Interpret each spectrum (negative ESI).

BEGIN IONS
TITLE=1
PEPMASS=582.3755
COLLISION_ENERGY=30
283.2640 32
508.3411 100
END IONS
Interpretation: Probably LPC 18:0, C26H54NO7P, as [M+CH3COO]-. Estimated probability 0.80. Retention time: 185 s.
Fragment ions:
  508.3411 = C25H51NO7P- (loss of C3H6O2)
  283.2640 = C18H35O2-

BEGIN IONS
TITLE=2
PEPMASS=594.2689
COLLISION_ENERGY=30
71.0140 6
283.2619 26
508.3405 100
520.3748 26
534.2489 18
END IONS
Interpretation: Fragments with one fitting formula: 71.0140 C3H3O2-. No formula scored well. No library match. The spectrum may be mixed. Retention time: 185 s.

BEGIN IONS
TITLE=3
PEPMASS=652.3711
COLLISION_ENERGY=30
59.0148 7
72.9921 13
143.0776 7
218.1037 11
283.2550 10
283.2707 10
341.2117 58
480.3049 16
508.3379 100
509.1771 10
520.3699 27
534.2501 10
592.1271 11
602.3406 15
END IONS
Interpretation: Fragments with one fitting formula: 72.9921 C2HO3-, 59.0148 C2H3O2-. No formula scored well. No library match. Retention time: 185 s.

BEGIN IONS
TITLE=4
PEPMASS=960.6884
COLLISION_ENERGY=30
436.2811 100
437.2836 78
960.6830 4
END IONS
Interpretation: Probably PS 44:1, C50H96NO10P, as [M+CH3COO]-. Estimated probability 0.70. Retention time: 185 s.
Fragment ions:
  960.6830 = C52H99NO12P- precursor
  436.2811 = C21H43NO6P-

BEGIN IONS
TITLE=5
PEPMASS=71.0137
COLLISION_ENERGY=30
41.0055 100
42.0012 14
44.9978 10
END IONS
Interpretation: The ion is C3H3O2-. May be an in-source fragment. Retention time: 185 s.

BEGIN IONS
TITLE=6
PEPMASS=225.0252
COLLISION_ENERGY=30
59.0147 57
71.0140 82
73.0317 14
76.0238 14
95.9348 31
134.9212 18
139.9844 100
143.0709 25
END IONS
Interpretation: Fragments with one fitting formula: 59.0147 C2H3O2-. No formula scored well. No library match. Retention time: 185 s.

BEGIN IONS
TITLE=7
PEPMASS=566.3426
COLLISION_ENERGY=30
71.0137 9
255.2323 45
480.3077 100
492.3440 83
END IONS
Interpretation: Mass differences fit C2H2O3 to 492.3440. Formula candidates: C27H53NO9P- (97% of fragment height); C29H48N3O8- (97% of fragment height). Under C27H53NO9P-: fragments: 492.3440 C25H51NO6P-, 480.3077 C23H47NO7P-, 255.2323 C16H31O2-, 71.0137 C3H3O2-. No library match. Retention time: 185 s.

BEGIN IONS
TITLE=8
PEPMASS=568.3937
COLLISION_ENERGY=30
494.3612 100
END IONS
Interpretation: Likely formula C26H56NO6P ([M+CH3COO]-, ion C28H59NO8P-). Class: Glycerophospholipids. Estimated probability 0.82. Retention time: 185 s.
Fragment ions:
  494.3612 = C25H53NO6P- (loss of C3H6O2)

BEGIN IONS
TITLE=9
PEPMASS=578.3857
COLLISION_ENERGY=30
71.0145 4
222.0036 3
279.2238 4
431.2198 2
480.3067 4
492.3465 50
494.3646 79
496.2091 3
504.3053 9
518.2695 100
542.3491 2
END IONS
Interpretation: Best ion formula, uncertain: C29H57NO8P-. This scan alone may not settle the call. Estimated probability 0.71. The spectrum may be mixed. Retention time: 185 s.
Fragment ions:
  504.3053 = C25H47NO7P- (loss of C4H10O)
  494.3646 = C25H53NO6P- (loss of C4H4O2)
  492.3465 = C25H51NO6P- (loss of C4H6O2)

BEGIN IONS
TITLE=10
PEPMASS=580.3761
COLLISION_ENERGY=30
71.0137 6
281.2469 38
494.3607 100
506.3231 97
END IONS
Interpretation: Best ion formula, uncertain: C29H57NO8P-. What was isolated is the M+2 isotope of that ion. Estimated probability 0.62. Retention time: 185 s.

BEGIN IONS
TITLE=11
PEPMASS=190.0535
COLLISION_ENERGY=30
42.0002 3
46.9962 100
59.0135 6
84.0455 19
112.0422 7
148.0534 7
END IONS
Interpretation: Tentatively N-acetyl-dl-methionine, CSCCC(NC(C)=O)C(=O)O (C7H13NO3S, [M-H]-). Class: Carboxylic acids and derivatives. Estimated probability 0.69. Retention time: 186 s.
Chance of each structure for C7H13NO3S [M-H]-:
  N-acetyl-dl-methionine, CSCCC(NC(C)=O)C(=O)O (69%)
  other (31%)
Fragment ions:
  84.0455 = C4H6NO-
  59.0135 = C2H3O2-
  46.9962 = CH3S-

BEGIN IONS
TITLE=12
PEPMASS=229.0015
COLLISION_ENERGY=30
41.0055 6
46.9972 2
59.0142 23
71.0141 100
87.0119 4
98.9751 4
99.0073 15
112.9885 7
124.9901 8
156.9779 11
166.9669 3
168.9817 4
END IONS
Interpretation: Formula candidates: C5H9O8S- (73% of fragment height); C7H6N2O5P- (66% of fragment height). If right, neutral C5H10O8S, [M-H]-. Under C5H9O8S-: main product ions: 124.9901 C2H5O4S-, 112.9885 C4HO4-, 71.0141 C3H3O2-, 59.0142 C2H3O2-. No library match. Retention time: 186 s.

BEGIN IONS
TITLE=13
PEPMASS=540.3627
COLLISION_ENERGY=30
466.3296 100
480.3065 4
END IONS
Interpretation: Best ion formula, uncertain: C26H55NO8P-. Class: Glycerophospholipids. This scan alone may not settle the call. Estimated probability 0.78. Retention time: 186 s.
Fragment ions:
  480.3065 = C23H47NO7P- (loss of C3H8O)
  466.3296 = C23H49NO6P- (loss of C3H6O2)

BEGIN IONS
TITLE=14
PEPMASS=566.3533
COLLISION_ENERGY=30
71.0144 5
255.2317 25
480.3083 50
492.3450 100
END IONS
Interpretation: Fragments with one fitting formula: 71.0144 C3H3O2-. No formula scored well. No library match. Retention time: 186 s.

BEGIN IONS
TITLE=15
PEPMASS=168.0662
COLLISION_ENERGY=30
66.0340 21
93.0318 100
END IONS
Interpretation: The ion is C8H10NO3-. This scan alone may not settle the call. Some main peaks are unassigned, so the spectrum may be mixed. Retention time: 188 s.

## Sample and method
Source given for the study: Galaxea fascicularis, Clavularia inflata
Instrument: ABI Sciex 6600 TripleTOF
Study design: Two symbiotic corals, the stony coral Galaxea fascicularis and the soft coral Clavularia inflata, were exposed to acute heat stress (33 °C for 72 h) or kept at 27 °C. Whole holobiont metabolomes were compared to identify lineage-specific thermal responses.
Run details: material: whole coral holobiont; time: 72 h; method: HILIC, negative mode; treatment: control (27 °C); chromatography: HILIC; ACQUITY UPLC BEH Amide (100 x 2.1mm,1.7um)
Study: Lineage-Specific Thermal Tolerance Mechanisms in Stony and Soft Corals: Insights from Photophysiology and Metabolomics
